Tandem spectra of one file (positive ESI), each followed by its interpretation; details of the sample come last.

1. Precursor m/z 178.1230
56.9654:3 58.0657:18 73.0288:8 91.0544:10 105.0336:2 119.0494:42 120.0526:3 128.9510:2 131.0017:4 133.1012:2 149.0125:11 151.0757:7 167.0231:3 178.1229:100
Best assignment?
Tentatively trimethyl(phenacyl)azanium, C[N+](C)(C)CC(=O)c1ccccc1 or a related isomer (C11H16NO, [M]+). It comes off at 1.8 min.
Assigned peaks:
58.0657: C3H8N+
91.0544: C7H7+ (loss of C4H9NO)
105.0336: C7H5O+ (loss of C4H11N)
119.0494: C8H7O+ (loss of C3H9N)
133.1012: C10H13+ (loss of CH3NO)
178.1229: precursor
Possible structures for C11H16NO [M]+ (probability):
trimethyl(phenacyl)azanium, C[N+](C)(C)CC(=O)c1ccccc1 0.50
other 0.50

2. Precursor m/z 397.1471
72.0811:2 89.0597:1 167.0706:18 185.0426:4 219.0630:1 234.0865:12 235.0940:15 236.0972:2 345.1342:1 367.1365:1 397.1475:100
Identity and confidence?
Tentatively Dihydrosyringin, COc1cc(CCCO)cc(OC)c1OC1OC(CO)C(O)C(O)C1O or a related isomer (C17H26O9, [M+Na]+). It comes off at 1.7 min.
Assigned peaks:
89.0597: C4H9O2+
167.0706: C9H11O3+
185.0426: C6H10NaO5+
219.0630: C10H12NaO4+
234.0865: C11H15NaO4+•
235.0940: C11H16NaO4+
367.1365: C16H24NaO8+ (loss of CH2O)
397.1475: precursor
Possible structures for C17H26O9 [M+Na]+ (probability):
Dihydrosyringin, COc1cc(CCCO)cc(OC)c1OC1OC(CO)C(O)C(O)C1O 0.41
other 0.59

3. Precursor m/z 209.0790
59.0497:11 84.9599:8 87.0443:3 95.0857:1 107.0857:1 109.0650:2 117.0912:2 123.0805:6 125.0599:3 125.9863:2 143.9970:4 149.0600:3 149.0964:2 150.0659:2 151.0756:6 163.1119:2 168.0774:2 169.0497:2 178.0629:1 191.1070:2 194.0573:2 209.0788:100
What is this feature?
Likely formula C9H14O4 ([M+Na]+, ion C9H14NaO4+). Another ion of the same compound would help confirm this. It comes off at 1.7 min.
Assigned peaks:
59.0497: C3H7O+
87.0443: C4H7O2+
95.0857: C7H11+
107.0857: C8H11+
109.0650: C7H9O+
117.0912: C6H13O2+ (loss of C3HNaO2)
123.0805: C8H11O+ (loss of CH3NaO3)
125.0599: C7H9O2+ (loss of C2H5NaO2)
149.0600: C9H9O2+ (loss of H5NaO2)
151.0756: C9H11O2+ (loss of H3NaO2)
168.0774: C9H12O3+•
209.0788: precursor

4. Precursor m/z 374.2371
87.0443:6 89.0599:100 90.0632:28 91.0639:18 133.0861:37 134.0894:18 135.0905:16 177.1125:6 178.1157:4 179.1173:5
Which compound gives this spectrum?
Likely formula C15H32O9 ([M+NH4]+, ion C15H36NO9+). A better scan would help confirm this. It comes off at 1.8 min.
Assigned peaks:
87.0443: C4H7O2+
89.0599: C4H9O2+
133.0861: C6H13O3+
177.1125: C8H17O4+
Possible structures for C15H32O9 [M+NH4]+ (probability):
1,3-bis[2-[2-(2-hydroxyethoxy)ethoxy]ethoxy]propan-2-ol, OCCOCCOCCOCC(O)COCCOCCOCCO 0.23
OCCOCCOCC(COCCOCCO)OCCOCCO 0.05
OCCOCCOCCOCCOCCOCCOCC(O)CO 0.03
other 0.69

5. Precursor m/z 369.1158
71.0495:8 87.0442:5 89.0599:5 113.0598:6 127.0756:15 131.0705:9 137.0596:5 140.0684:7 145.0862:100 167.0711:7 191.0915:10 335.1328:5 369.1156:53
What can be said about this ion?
Likely formula C15H22O9 ([M+Na]+, ion C15H22NaO9+). A better scan would help confirm this. It comes off at 1.7 min.
Assigned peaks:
71.0495: C4H7O+
87.0442: C4H7O2+
89.0599: C4H9O2+
113.0598: C6H9O2+
127.0756: C7H11O2+
131.0705: C6H11O3+
137.0596: C8H9O2+
145.0862: C7H13O3+
167.0711: C9H11O3+
191.0915: C8H15O5+
369.1156: precursor

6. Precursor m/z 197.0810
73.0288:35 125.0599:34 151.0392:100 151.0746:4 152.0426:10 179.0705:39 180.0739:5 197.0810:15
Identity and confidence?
[M+H]+ of C10H12O4; best candidate, uncertain: beta-Hydroxypropiovanillone, COc1cc(C(=O)CCO)ccc1O. Class: Organooxygen compounds. It comes off at 1.7 min.
Assigned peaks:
73.0288: C3H5O2+
125.0599: C7H9O2+ (loss of C3H4O2)
151.0392: C8H7O3+ (loss of C2H6O)
151.0746: C9H11O2+ (loss of CH2O2)
179.0705: C10H11O3+ (loss of H2O)
197.0810: precursor
Possible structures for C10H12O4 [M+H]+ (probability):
beta-Hydroxypropiovanillone, COc1cc(C(=O)CCO)ccc1O 0.57
3-hydroxy-1-(3-hydroxy-4-methoxyphenyl)propan-1-one, COc1ccc(C(=O)CCO)cc1O 0.03
other 0.40

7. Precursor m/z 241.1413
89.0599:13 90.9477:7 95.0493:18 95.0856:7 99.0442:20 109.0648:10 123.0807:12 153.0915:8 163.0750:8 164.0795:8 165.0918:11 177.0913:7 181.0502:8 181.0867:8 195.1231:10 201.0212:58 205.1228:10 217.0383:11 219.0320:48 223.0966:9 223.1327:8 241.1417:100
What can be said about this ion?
Ion formula C11H22NaO4+; adduct and structure open. Another ion of the same compound would help confirm this. It comes off at 1.7 min.

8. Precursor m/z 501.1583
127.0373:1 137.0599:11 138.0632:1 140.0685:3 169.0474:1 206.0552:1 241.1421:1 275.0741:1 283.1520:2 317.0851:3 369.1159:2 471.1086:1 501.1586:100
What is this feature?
Tentatively Kelampayoside A, COc1cc(OC2OC(COC3OCC(O)(CO)C3O)C(O)C(O)C2O)cc(OC)c1OC or a related isomer (C20H30O13, [M+Na]+). It comes off at 1.7 min.
Assigned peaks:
127.0373: C4H8NaO3+
137.0599: C8H9O2+
169.0474: C6H10NaO4+
241.1421: C11H22NaO4+
275.0741: C9H16NaO8+
283.1520: C13H24NaO5+
317.0851: C11H18NaO9+
369.1159: C15H22NaO9+
501.1586: precursor
Possible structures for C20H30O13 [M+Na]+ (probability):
Kelampayoside A, COc1cc(OC2OC(COC3OCC(O)(CO)C3O)C(O)C(O)C2O)cc(OC)c1OC 0.10
COc1cc(OC2OC(COC3OCC(O)C(O)C3O)C(O)C(O)C2O)cc(OC)c1OC 0.05
other 0.85

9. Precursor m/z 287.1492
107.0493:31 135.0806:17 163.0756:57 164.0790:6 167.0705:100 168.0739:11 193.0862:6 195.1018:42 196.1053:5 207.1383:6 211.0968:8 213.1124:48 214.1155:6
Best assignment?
Likely formula C14H22O6 ([M+H]+, ion C14H23O6+). It comes off at 1.8 min.
Assigned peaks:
107.0493: C7H7O+
135.0806: C9H11O+
167.0705: C9H11O3+
193.0862: C11H13O3+ (loss of C3H10O3)
195.1018: C11H15O3+ (loss of C3H8O3)
207.1383: C13H19O2+ (loss of CH4O4)
211.0968: C11H15O4+ (loss of C3H8O2)
213.1124: C11H17O4+ (loss of C3H6O2)
Possible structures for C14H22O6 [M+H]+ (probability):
COc1cc(CCCO)cc(OC)c1OC(CO)CO 0.14
other 0.86

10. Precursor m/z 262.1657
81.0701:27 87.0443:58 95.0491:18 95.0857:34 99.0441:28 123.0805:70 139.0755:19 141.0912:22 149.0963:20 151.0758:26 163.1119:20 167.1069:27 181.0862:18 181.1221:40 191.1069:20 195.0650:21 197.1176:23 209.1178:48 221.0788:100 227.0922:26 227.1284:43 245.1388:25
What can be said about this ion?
Likely formula C12H20O5 ([M+NH4]+, ion C12H24NO5+). It comes off at 1.8 min.
Assigned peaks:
81.0701: C6H9+
87.0443: C4H7O2+
95.0491: C6H7O+
95.0857: C7H11+
99.0441: C5H7O2+
123.0805: C8H11O+
139.0755: C8H11O2+
141.0912: C8H13O2+
149.0963: C10H13O+
151.0758: C9H11O2+
163.1119: C11H15O+ (loss of CH9NO4)
167.1069: C10H15O2+ (loss of C2H9NO3)
181.0862: C10H13O3+ (loss of C2H11NO2)
181.1221: C11H17O2+ (loss of CH7NO3)
191.1069: C12H15O2+ (loss of H9NO3)
197.1176: C11H17O3+ (loss of CH7NO2)
209.1178: C12H17O3+ (loss of 2 H2O + NH3)
227.1284: C12H19O4+ (loss of H2O + NH3)
245.1388: C12H21O5+ (loss of NH3)

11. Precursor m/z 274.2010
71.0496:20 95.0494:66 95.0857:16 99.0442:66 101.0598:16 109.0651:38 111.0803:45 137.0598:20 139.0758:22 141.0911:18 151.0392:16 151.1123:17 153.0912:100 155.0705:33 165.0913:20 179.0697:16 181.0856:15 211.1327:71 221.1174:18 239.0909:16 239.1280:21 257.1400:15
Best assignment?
Ion formula C14H28NO4+; adduct and structure open. A better scan would help confirm this. It comes off at 1.7 min.
Assigned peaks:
71.0496: C4H7O+
95.0494: C6H7O+
95.0857: C7H11+
99.0442: C5H7O2+
101.0598: C5H9O2+
109.0651: C7H9O+
111.0803: C7H11O+
137.0598: C8H9O2+
139.0758: C8H11O2+
141.0911: C8H13O2+
211.1327: C12H19O3+ (loss of C2H9NO)

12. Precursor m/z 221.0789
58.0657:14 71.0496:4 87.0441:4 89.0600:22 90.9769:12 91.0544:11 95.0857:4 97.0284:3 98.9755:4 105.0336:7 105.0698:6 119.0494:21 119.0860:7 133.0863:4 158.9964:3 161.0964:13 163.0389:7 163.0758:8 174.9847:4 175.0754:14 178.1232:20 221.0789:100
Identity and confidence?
Tentative composition C10H14NaO4+. It comes off at 1.8 min.
Assigned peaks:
71.0496: C4H7O+
87.0441: C4H7O2+
89.0600: C4H9O2+
91.0544: C7H7+
95.0857: C7H11+
97.0284: C5H5O2+
105.0336: C7H5O+
105.0698: C8H9+
119.0494: C8H7O+
119.0860: C9H11+
133.0863: C6H13O3+ (loss of C4HNaO)
163.0758: C10H11O2+ (loss of H3NaO2)
221.0789: precursor

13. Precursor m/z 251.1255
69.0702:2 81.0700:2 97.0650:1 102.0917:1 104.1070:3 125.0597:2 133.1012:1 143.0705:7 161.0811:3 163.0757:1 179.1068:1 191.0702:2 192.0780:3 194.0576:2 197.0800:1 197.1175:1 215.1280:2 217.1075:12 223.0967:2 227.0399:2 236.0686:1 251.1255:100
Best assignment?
Likely formula C12H20O4 ([M+Na]+, ion C12H20NaO4+). It comes off at 1.7 min.

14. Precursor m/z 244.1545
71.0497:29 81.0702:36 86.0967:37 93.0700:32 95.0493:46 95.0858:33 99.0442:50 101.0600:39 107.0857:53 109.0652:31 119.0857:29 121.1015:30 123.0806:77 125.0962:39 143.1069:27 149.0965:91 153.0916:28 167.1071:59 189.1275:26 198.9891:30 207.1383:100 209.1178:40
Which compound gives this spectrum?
Ion formula C12H22NO4+; adduct and structure open. It comes off at 1.8 min.
Assigned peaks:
71.0497: C4H7O+
81.0702: C6H9+
93.0700: C7H9+
95.0493: C6H7O+
95.0858: C7H11+
99.0442: C5H7O2+
101.0600: C5H9O2+
107.0857: C8H11+
109.0652: C7H9O+
119.0857: C9H11+
121.1015: C9H13+
123.0806: C8H11O+
125.0962: C8H13O+
143.1069: C8H15O2+
149.0965: C10H13O+ (loss of C2H9NO3)
153.0916: C9H13O2+ (loss of C3H9NO2)
167.1071: C10H15O2+ (loss of C2H7NO2)
209.1178: C12H17O3+ (loss of H2O + NH3)

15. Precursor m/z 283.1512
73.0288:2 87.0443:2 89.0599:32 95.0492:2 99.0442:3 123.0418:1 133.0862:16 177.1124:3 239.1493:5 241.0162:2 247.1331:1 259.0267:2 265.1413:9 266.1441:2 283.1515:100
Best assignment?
Likely formula C13H24O5 ([M+Na]+, ion C13H24NaO5+). A better scan would help confirm this. It comes off at 1.8 min.
Assigned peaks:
73.0288: C3H5O2+
87.0443: C4H7O2+
89.0599: C4H9O2+
95.0492: C6H7O+
99.0442: C5H7O2+
123.0418: C5H8NaO2+
133.0862: C6H13O3+
177.1124: C8H17O4+
265.1413: C13H22NaO4+ (loss of H2O)
283.1515: precursor

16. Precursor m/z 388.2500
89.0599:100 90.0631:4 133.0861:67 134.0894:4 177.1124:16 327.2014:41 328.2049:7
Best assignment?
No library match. No confident formula. Fragments with one fitting formula: 133.0861 C6H13O3+, 89.0599 C4H9O2+. Possible markers: 133.0861 (polyethylene glycol unit), 89.0599 (polyethylene glycol unit). It comes off at 1.7 min.

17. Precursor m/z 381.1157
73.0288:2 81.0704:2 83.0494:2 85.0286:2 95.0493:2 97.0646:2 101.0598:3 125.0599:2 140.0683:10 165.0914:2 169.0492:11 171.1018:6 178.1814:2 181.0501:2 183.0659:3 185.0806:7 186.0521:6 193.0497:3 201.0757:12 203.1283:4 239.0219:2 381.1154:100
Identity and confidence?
Tentative composition C16H22NaO9+. It comes off at 1.7 min.
Assigned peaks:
73.0288: C3H5O2+
81.0704: C6H9+
83.0494: C5H7O+
85.0286: C4H5O2+
95.0493: C6H7O+
97.0646: C6H9O+
101.0598: C5H9O2+
125.0599: C7H9O2+
165.0914: C10H13O2+
169.0492: C8H9O4+
171.1018: C9H15O3+
181.0501: C9H9O4+
183.0659: C9H11O4+
185.0806: C9H13O4+
186.0521: C8H10O5+•
193.0497: C10H9O4+
201.0757: C9H13O5+
203.1283: C10H19O4+
381.1154: precursor

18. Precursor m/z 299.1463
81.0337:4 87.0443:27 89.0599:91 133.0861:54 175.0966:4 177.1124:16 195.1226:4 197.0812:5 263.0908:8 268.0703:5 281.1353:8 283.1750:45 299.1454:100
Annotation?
Likely formula C13H24O6 ([M+Na]+, ion C13H24NaO6+). A better scan would help confirm this. It comes off at 1.6 min.
Assigned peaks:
81.0337: C5H5O+
87.0443: C4H7O2+
89.0599: C4H9O2+
133.0861: C6H13O3+
175.0966: C8H15O4+
177.1124: C8H17O4+
195.1226: C8H19O5+
197.0812: C10H13O4+
281.1353: C13H22NaO5+ (loss of H2O)
299.1454: precursor

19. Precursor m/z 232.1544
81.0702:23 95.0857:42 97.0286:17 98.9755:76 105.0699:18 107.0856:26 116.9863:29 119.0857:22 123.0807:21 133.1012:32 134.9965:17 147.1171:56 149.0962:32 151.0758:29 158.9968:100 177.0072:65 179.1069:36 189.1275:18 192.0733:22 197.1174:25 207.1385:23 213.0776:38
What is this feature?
Tentative composition C11H22NO4+. It comes off at 1.8 min.
Assigned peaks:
81.0702: C6H9+
95.0857: C7H11+
97.0286: C5H5O2+
105.0699: C8H9+
107.0856: C8H11+
119.0857: C9H11+
123.0807: C8H11O+
133.1012: C10H13+ (loss of CH9NO4)
149.0962: C10H13O+ (loss of CH9NO3)
151.0758: C9H11O2+ (loss of C2H11NO2)
179.1069: C11H15O2+ (loss of 2 H2O + NH3)
197.1174: C11H17O3+ (loss of H2O + NH3)

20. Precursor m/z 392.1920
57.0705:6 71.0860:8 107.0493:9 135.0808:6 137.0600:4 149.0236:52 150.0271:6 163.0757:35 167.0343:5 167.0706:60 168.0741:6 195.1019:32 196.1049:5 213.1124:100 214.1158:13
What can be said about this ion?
Tentatively Dihydrosyringin, COc1cc(CCCO)cc(OC)c1OC1OC(CO)C(O)C(O)C1O or a related isomer (C17H26O9, [M+NH4]+). Class: Organooxygen compounds. It comes off at 1.7 min.
Assigned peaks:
57.0705: C4H9+
71.0860: C5H11+
107.0493: C7H7O+
135.0808: C9H11O+
137.0600: C8H9O2+
149.0236: C8H5O3+
163.0757: C10H11O2+
167.0343: C8H7O4+
167.0706: C9H11O3+
195.1019: C11H15O3+
213.1124: C11H17O4+
Possible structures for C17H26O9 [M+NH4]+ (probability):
Dihydrosyringin, COc1cc(CCCO)cc(OC)c1OC1OC(CO)C(O)C(O)C1O 0.62
other 0.38

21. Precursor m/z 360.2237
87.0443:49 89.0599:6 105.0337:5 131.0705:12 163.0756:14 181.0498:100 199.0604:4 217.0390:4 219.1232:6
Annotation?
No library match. No confident formula. Fragments with one fitting formula: 131.0705 C6H11O3+, 89.0599 C4H9O2+, 87.0443 C4H7O2+. It comes off at 1.6 min.

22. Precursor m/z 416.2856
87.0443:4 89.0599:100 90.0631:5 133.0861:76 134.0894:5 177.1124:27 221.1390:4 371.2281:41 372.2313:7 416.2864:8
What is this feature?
Likely formula C18H38O9 ([M+NH4]+, ion C18H42NO9+). Class: Organooxygen compounds. It comes off at 1.8 min.
Assigned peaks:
87.0443: C4H7O2+
89.0599: C4H9O2+
133.0861: C6H13O3+
177.1124: C8H17O4+
221.1390: C10H21O5+
371.2281: C16H35O9+ (loss of C2H7N)
416.2864: precursor
Possible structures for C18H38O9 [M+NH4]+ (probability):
3,6,9,12,15,18,21,24-octaoxahexacosan-1-ol, CCOCCOCCOCCOCCOCCOCCOCCOCCO 0.41
other 0.59

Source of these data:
Source: Homo sapiens
Instrument: Q Exactive
Material: feces
Extract: ethanol-water (9:1)
Time: day 6
Method: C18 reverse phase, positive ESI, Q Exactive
